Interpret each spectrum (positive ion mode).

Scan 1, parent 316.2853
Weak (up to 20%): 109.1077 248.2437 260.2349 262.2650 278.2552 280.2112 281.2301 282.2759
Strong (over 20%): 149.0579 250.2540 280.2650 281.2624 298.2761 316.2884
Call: Mass differences fit H2O to 298.2761, 2 H2O to 280.2650. RT = 4.9 min

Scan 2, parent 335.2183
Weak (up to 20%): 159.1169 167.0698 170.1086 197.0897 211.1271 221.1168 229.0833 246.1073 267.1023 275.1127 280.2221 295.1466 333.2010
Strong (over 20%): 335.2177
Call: Unassigned. RT = 4.7 min

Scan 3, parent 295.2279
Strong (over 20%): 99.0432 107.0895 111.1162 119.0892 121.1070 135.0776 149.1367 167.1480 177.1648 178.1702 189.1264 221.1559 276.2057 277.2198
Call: Best ion formula, uncertain: C18H31O3+. Much of the strong signal is not assigned to this ion. RT = 4.9 min

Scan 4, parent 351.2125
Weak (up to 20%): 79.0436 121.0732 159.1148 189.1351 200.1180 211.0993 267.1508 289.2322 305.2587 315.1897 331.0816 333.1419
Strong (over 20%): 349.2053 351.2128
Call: Best ion formula, uncertain: C18H32NaO5+. Another ion of the same compound would help confirm this. RT = 4.5 min

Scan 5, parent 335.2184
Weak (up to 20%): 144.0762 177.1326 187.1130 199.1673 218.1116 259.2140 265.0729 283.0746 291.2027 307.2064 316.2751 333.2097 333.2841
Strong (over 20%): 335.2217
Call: Best ion formula, uncertain: C20H31O4+. A better scan would help confirm this. RT = 4.7 min

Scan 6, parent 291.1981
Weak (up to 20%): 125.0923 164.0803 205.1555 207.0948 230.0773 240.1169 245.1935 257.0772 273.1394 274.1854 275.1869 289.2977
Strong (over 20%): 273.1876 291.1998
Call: Best ion formula, uncertain: C15H31O3S+. Estimated probability 0.59. RT = 4.8 min.
Annotated peaks: 245.1935 C14H29OS+ (loss of CH2O2) | 273.1876 C15H29O2S+ (loss of H2O) | 291.1998 C15H31O3S+ precursor

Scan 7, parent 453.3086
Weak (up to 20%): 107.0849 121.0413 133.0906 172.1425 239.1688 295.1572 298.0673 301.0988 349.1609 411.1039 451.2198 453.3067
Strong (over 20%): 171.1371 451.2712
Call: Best ion formula, uncertain: C22H45O9+. A better scan would help confirm this. Estimated probability 0.65. RT = 5.0 min.
Annotated peaks: 107.0849 C8H11+ | 171.1371 C10H19O2+ | 453.3067 C22H45O9+ precursor
Ranked candidates for C22H44O9 [M+H]+: 23% CCCCCCCC(=O)OCCOCCOCCOCCOCCOCCOCCO | 13% CCCCC(CC)C(=O)OCCOCCOCCOCCOCCOCCOCCO | 64% none of these

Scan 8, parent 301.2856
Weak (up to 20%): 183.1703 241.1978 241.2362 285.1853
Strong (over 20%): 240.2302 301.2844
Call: Ion C17H37N2O2+, likely [M+H]+ of C17H36N2O2; structure open. A better scan would help confirm this. Estimated probability 0.90. RT = 4.8 min.
Annotated peaks: 240.2302 C15H30NO+ (loss of C2H7NO) | 301.2844 C17H37N2O2+ precursor
Ranked candidates for C17H36N2O2 [M+H]+: 45% lauramidopropyl dimethylamine oxide, CCCCCCCCCCCC(=O)NCCC[N+](C)(C)[O-] | 55% none of these

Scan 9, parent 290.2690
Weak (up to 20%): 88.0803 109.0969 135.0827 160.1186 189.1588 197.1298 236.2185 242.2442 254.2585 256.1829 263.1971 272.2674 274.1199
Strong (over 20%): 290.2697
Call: Best ion formula, uncertain: C16H36NO3+. A better scan would help confirm this. RT = 4.8 min

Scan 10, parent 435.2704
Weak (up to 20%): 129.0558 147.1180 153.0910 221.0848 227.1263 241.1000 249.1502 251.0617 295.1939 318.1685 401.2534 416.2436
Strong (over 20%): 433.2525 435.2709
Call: Best ion formula, uncertain: C25H39O6+. A better scan would help confirm this. RT = 4.4 min

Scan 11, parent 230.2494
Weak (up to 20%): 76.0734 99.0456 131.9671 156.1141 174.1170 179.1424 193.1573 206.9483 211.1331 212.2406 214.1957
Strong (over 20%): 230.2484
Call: Best ion formula, uncertain: C14H32NO+. A better scan would help confirm this. RT = 4.8 min

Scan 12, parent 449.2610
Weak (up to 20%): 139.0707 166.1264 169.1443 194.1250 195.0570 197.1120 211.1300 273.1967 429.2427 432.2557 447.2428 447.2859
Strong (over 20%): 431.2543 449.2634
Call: Tentative formulas, best first: C22H38N2NaO6+ (67% of fragment height). RT = 4.9 min

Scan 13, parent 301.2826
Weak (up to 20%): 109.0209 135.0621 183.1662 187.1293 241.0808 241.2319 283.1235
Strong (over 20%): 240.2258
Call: Composition C17H37N2O2+; not identified further. A better scan would help confirm this. Much of the strong signal is not assigned to this ion. RT = 4.7 min

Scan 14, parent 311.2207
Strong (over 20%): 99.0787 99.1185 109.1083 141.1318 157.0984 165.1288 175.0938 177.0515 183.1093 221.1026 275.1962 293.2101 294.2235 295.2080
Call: Best ion formula, uncertain: C18H31O4+. Much of the strong signal is not assigned to this ion. RT = 4.5 min

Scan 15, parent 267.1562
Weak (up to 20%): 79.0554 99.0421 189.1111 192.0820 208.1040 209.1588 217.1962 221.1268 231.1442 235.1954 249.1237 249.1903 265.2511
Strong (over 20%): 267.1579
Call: Best ion formula, uncertain: C13H24NaO4+. A better scan would help confirm this. RT = 4.5 min

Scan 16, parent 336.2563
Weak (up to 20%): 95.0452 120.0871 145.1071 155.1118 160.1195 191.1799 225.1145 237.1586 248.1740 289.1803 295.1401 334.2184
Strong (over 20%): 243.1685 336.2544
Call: No confident match or formula. RT = 4.6 min

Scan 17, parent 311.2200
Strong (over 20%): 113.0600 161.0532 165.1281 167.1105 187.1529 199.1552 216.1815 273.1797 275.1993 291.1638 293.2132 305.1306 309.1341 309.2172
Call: Best ion formula, uncertain: C18H31O4+. Much of the strong signal is not assigned to this ion. RT = 4.7 min

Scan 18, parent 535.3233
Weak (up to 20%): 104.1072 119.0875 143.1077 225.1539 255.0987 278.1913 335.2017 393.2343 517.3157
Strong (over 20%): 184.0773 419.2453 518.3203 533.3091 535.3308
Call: Mass differences fit H2O to 517.3157. Small ions: 143.1077 C8H15O2+, 104.1072 C5H14NO+. Possible markers: 104.1072 (choline). RT = 4.7 min

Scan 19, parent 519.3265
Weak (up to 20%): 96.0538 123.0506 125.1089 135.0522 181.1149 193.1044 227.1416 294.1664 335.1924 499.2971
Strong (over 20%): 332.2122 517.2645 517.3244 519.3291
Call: Best ion formula, uncertain: C28H48NaO7+. A better scan would help confirm this. Much of the strong signal is not assigned to this ion. RT = 4.8 min

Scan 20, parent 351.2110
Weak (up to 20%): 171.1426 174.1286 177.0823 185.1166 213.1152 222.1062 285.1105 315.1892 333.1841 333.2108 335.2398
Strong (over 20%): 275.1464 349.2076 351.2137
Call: Best ion formula, uncertain: C18H32NaO5+. Another ion of the same compound would help confirm this. Much of the strong signal is not assigned to this ion. RT = 4.4 min

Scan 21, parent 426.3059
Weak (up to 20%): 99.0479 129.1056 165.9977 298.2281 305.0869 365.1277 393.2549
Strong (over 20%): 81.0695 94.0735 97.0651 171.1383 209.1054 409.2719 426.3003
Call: Composition C20H44NO8+; not identified further. A better scan would help confirm this. RT = 5.0 min

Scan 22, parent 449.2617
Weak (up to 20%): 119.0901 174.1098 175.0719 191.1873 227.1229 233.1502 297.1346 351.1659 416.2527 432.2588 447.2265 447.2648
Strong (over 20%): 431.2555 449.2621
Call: Unknown. RT = 4.8 min

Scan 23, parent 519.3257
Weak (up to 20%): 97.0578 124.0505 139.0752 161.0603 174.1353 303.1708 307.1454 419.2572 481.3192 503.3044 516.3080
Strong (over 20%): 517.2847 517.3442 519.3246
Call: Best ion formula, uncertain: C28H48NaO7+. A better scan would help confirm this. RT = 4.8 min

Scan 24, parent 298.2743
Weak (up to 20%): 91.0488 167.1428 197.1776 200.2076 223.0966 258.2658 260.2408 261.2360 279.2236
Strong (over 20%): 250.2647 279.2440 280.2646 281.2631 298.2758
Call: Composition C18H36NO2+; not identified further. RT = 4.9 min

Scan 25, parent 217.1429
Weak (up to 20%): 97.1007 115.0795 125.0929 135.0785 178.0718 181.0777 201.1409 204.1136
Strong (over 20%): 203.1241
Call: Composition C11H21O4+; not identified further. A better scan would help confirm this. Much of the strong signal is not assigned to this ion. RT = 4.9 min

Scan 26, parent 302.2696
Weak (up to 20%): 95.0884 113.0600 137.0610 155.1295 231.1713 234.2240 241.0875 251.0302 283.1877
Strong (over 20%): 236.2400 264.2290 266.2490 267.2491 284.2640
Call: Best ion formula, uncertain: C17H36NO3+. RT = 4.6 min

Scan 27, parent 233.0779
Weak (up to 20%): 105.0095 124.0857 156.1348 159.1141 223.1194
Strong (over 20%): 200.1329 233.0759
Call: Best ion formula, uncertain: C11H14NaO4+. A better scan would help confirm this. RT = 4.6 min

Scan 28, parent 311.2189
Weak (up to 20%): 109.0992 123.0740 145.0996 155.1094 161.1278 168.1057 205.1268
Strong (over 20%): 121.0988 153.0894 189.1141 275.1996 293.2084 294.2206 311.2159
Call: Composition C18H31O4+; not identified further. A better scan would help confirm this. RT = 4.9 min

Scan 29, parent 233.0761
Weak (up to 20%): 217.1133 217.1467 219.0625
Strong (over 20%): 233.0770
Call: Best ion formula, uncertain: C11H14NaO4+. A better scan would help confirm this. RT = 4.5 min

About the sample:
Source: Homo sapiens
MS platform: maXis
Preparation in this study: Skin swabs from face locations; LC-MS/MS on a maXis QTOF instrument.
Time: day 1, 0 hours after first use
Material: facial skin swab
Treatment: Colgate facial cleanser
Data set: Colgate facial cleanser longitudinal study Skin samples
